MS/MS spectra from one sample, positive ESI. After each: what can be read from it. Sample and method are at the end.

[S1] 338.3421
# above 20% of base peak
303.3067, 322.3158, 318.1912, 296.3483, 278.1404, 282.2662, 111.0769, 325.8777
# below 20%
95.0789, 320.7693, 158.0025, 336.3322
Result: Tentative composition C22H44NO+. Some main peaks are unassigned, so the spectrum may be mixed. RT 2052 s.

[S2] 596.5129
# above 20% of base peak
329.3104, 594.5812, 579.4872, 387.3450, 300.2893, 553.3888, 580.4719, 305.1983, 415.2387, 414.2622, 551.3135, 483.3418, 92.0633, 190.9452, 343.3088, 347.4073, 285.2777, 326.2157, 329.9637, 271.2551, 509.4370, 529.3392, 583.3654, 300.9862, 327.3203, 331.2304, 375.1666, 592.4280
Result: Precursor loses NH3 to 579.4872. Formula: undetermined. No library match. RT 2072 s.

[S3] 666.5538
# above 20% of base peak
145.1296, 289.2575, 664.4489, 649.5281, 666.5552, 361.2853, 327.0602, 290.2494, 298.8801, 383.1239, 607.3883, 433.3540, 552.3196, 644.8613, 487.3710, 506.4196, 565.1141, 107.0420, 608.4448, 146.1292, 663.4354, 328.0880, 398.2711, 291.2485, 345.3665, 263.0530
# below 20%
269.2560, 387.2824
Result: Precursor loses NH3 to 649.5281. Fragments with one fitting formula: 146.1292 C6H16N3O+. Formula: undetermined. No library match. RT 2051 s.

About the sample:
The study covers: Salinispora, Pseudomonas stutzeri, Pseudomonas plecoglossicida, Bacillus velezensis
MS platform: micrOTOF-Q II
Preparation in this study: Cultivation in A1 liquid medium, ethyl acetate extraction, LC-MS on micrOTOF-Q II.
Medium: A1 liquid medium
Extract: ethyl acetate
Material: culture extract
Data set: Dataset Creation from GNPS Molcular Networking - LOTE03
